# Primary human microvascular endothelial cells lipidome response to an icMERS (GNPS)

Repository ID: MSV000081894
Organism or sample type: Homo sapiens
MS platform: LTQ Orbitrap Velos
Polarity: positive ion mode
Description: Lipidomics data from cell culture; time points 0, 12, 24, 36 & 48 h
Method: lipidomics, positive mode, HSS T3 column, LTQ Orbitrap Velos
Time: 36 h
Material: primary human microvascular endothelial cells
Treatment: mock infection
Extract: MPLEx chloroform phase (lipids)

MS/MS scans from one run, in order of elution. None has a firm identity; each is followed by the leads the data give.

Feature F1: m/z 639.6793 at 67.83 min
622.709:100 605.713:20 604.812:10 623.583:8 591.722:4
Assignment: Likely inorganic or metal-containing ion.

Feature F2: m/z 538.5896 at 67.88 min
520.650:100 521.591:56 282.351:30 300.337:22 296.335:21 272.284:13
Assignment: Likely inorganic or metal-containing ion.

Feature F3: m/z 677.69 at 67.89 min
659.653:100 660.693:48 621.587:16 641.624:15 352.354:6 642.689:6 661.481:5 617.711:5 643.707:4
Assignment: Likely inorganic or metal-containing ion.

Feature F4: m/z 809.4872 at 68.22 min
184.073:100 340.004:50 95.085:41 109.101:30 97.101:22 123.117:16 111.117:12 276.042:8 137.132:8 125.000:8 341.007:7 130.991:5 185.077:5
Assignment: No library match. No confident formula. Small ions: 137.132 C10H17+, 123.117 C9H15+, 111.117 C8H15+, 109.101 C8H13+, 97.101 C7H13+, 95.085 C7H11+.

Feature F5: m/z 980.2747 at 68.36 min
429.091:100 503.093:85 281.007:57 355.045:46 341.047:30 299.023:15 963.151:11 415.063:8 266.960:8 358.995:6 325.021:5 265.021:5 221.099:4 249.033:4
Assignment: Likely siloxane background ion. A better scan would help confirm this.

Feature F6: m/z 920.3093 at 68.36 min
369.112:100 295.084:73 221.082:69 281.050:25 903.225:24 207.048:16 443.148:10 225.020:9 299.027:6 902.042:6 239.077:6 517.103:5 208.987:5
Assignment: Likely siloxane background ion. A better scan would help confirm this.

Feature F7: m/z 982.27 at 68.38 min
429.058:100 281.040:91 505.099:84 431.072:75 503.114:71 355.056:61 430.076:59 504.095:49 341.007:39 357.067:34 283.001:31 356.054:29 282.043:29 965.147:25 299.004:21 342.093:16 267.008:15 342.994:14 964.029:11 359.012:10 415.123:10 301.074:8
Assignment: Likely siloxane background ion. A better scan would help confirm this.

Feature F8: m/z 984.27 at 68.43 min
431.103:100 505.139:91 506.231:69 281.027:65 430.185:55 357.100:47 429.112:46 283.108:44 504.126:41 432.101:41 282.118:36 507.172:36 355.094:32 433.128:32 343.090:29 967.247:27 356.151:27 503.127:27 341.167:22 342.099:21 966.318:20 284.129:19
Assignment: Likely siloxane background ion. A better scan would help confirm this.

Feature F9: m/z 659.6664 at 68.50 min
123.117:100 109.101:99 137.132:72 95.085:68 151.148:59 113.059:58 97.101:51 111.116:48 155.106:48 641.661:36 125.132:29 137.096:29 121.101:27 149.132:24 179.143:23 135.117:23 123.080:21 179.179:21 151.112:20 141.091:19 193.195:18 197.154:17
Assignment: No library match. No confident formula. Small ions: 155.106 C9H15O2+, 151.148 C11H19+, 151.112 C10H15O+, 149.132 C11H17+, 141.091 C8H13O2+, 137.132 C10H17+, 137.096 C9H13O+, 135.117 C10H15+, 125.132 C9H17+, 123.117 C9H15+, 123.080 C8H11O+, 121.101 C9H13+, 113.059 C6H9O2+, 111.116 C8H15+, 109.101 C8H13+, 97.101 C7H13+, 95.085 C7H11+.

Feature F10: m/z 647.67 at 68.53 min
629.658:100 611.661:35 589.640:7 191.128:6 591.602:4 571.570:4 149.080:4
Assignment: Likely inorganic or metal-containing ion.

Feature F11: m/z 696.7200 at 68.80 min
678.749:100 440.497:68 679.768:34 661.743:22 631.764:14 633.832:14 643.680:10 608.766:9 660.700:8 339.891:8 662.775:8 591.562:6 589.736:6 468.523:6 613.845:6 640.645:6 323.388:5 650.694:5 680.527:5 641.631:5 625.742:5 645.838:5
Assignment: Likely inorganic or metal-containing ion.

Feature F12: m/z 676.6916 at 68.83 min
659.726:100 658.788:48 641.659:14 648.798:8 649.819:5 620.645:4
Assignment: Likely inorganic or metal-containing ion.

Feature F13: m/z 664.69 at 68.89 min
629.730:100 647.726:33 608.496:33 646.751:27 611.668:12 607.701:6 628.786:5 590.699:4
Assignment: Likely inorganic or metal-containing ion. A better scan would help confirm this.

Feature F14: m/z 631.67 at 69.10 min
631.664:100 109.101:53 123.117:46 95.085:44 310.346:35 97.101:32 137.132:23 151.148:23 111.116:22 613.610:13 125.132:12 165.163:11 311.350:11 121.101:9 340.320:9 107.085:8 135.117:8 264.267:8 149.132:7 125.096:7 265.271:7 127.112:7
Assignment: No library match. No confident formula. Small ions: 165.163 C12H21+, 151.148 C11H19+, 149.132 C11H17+, 137.132 C10H17+, 135.117 C10H15+, 127.112 C8H15O+, 125.132 C9H17+, 125.096 C8H13O+, 123.117 C9H15+, 121.101 C9H13+, 111.116 C8H15+, 109.101 C8H13+, 107.085 C8H11+, 97.101 C7H13+, 95.085 C7H11+.

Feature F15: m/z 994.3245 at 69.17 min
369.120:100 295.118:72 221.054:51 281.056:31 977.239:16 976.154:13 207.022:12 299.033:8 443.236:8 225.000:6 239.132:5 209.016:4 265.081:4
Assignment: Likely siloxane background ion. A better scan would help confirm this.

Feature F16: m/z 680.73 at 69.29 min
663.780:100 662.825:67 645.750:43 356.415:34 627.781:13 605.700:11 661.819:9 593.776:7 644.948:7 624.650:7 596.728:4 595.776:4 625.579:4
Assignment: Likely inorganic or metal-containing ion.

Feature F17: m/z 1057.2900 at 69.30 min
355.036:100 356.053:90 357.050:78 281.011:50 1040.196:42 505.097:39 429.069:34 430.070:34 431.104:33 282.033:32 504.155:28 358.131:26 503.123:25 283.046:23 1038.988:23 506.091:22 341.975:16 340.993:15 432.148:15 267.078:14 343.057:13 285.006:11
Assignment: Likely siloxane background ion. A better scan would help confirm this.

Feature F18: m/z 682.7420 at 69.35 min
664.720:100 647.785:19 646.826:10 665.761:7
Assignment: Likely inorganic or metal-containing ion.

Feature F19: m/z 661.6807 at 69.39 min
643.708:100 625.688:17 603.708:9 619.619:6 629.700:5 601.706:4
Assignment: Likely inorganic or metal-containing ion.

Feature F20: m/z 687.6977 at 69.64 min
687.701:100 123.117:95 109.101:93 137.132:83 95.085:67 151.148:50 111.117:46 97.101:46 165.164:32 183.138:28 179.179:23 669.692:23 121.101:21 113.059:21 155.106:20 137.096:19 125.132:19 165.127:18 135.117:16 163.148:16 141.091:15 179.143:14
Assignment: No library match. No confident formula. Small ions: 165.164 C12H21+, 165.127 C11H17O+, 163.148 C12H19+, 155.106 C9H15O2+, 151.148 C11H19+, 141.091 C8H13O2+, 137.132 C10H17+, 137.096 C9H13O+, 135.117 C10H15+, 125.132 C9H17+, 123.117 C9H15+, 121.101 C9H13+, 113.059 C6H9O2+, 111.117 C8H15+, 109.101 C8H13+, 97.101 C7H13+, 95.085 C7H11+.

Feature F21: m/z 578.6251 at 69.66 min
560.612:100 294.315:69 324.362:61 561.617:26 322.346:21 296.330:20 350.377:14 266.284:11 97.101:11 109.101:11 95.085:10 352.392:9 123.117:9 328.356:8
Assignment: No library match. No confident formula. Small ions: 123.117 C9H15+, 109.101 C8H13+, 97.101 C7H13+, 95.085 C7H11+.

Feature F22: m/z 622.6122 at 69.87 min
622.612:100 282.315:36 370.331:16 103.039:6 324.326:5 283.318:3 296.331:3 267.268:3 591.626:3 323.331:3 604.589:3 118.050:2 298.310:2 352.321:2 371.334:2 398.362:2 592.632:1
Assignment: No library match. No confident formula. Small ions: 118.050 C4H8NO3+, 103.039 C4H7O3+.
